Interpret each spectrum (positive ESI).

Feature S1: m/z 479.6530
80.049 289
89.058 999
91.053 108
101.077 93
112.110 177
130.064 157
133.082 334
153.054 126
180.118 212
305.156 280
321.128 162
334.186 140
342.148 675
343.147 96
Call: By mass alone: 153.054 C8H9O3+. No formula scored well. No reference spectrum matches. RT 2.0 min.

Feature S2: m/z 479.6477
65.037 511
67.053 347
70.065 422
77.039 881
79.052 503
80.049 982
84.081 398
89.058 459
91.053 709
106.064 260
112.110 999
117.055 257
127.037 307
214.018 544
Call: By mass alone: 84.081 C5H10N+, 77.039 C6H5+, 70.065 C4H8N+. Commonly read as 84.081 (lysine or pipecolate immonium), 70.065 (proline immonium), though other structures fit. No formula scored well. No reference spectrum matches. RT 2.1 min.

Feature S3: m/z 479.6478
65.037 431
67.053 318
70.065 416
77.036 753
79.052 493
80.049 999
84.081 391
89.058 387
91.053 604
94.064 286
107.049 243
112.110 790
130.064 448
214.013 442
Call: By mass alone: 107.049 C7H7O+, 84.081 C5H10N+, 70.065 C4H8N+. Commonly read as 84.081 (lysine or pipecolate immonium), 70.065 (proline immonium), though other structures fit. No formula scored well. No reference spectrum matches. RT 2.0 min.

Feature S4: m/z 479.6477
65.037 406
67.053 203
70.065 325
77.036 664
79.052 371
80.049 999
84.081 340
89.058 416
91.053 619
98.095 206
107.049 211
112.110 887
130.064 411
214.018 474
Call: By mass alone: 107.049 C7H7O+, 84.081 C5H10N+, 70.065 C4H8N+. Commonly read as 84.081 (lysine or pipecolate immonium), 70.065 (proline immonium), though other structures fit. No formula scored well. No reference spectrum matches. RT 2.0 min.

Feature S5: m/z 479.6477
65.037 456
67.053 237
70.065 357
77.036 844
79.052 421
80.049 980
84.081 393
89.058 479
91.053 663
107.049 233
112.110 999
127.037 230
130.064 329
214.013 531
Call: By mass alone: 107.049 C7H7O+, 84.081 C5H10N+, 70.065 C4H8N+. Commonly read as 84.081 (lysine or pipecolate immonium), 70.065 (proline immonium), though other structures fit. No formula scored well. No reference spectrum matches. RT 2.0 min.

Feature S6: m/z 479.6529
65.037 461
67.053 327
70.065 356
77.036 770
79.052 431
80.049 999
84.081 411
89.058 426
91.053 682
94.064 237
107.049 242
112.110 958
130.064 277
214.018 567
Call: By mass alone: 107.049 C7H7O+, 84.081 C5H10N+, 70.065 C4H8N+. Commonly read as 84.081 (lysine or pipecolate immonium), 70.065 (proline immonium), though other structures fit. No formula scored well. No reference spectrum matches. RT 2.1 min.

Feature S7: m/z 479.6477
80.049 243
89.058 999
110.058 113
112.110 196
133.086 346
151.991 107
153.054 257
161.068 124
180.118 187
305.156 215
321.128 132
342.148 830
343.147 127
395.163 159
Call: By mass alone: 153.054 C8H9O3+, 133.086 C6H13O3+. Commonly read as 133.086 (polyethylene glycol unit), though other structures fit. No formula scored well. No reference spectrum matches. RT 2.1 min.

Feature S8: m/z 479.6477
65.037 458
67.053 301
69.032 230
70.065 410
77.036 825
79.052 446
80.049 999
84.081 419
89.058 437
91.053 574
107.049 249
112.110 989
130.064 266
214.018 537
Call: By mass alone: 107.049 C7H7O+, 84.081 C5H10N+, 70.065 C4H8N+. Commonly read as 84.081 (lysine or pipecolate immonium), 70.065 (proline immonium), though other structures fit. No formula scored well. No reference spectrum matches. RT 2.1 min.

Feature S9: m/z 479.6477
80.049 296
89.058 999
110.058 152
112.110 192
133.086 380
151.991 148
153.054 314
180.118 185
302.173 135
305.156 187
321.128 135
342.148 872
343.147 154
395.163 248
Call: By mass alone: 153.054 C8H9O3+, 133.086 C6H13O3+. Commonly read as 133.086 (polyethylene glycol unit), though other structures fit. No formula scored well. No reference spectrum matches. RT 2.1 min.

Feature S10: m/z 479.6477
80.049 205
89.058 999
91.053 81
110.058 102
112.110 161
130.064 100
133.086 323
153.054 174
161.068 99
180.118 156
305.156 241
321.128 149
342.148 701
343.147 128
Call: By mass alone: 153.054 C8H9O3+, 133.086 C6H13O3+. Commonly read as 133.086 (polyethylene glycol unit), though other structures fit. No formula scored well. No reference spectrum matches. RT 2.0 min.

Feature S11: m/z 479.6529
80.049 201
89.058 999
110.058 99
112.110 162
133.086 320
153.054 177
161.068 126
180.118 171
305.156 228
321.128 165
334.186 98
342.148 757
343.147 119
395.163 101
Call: By mass alone: 153.054 C8H9O3+, 133.086 C6H13O3+. Commonly read as 133.086 (polyethylene glycol unit), though other structures fit. No formula scored well. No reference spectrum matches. RT 2.1 min.

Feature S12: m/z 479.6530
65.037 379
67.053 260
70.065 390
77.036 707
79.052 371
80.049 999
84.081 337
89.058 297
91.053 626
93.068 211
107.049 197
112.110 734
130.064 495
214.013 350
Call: By mass alone: 107.049 C7H7O+, 84.081 C5H10N+, 70.065 C4H8N+. Commonly read as 84.081 (lysine or pipecolate immonium), 70.065 (proline immonium), though other structures fit. No formula scored well. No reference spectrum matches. RT 2.0 min.

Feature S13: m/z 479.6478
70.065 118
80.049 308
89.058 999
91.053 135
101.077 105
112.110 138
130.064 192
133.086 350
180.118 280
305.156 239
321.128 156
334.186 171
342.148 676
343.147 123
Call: By mass alone: 133.086 C6H13O3+, 70.065 C4H8N+. Commonly read as 133.086 (polyethylene glycol unit), though other structures fit. No formula scored well. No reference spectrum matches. RT 2.0 min.

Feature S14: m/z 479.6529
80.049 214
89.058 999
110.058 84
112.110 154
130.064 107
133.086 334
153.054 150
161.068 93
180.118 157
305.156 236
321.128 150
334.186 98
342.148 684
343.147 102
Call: By mass alone: 153.054 C8H9O3+, 133.086 C6H13O3+. Commonly read as 133.086 (polyethylene glycol unit), though other structures fit. No formula scored well. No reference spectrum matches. RT 2.0 min.

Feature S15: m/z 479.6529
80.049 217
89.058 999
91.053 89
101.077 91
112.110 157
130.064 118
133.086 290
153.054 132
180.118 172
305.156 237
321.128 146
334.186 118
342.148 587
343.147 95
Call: By mass alone: 153.054 C8H9O3+, 133.086 C6H13O3+. Commonly read as 133.086 (polyethylene glycol unit), though other structures fit. No formula scored well. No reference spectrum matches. RT 2.0 min.

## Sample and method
Species named by the depositors: Water
Method: in-house method, reversed-phase LC-HRMS
Material: river water passive sampler extract
Keywords: Network
Accession: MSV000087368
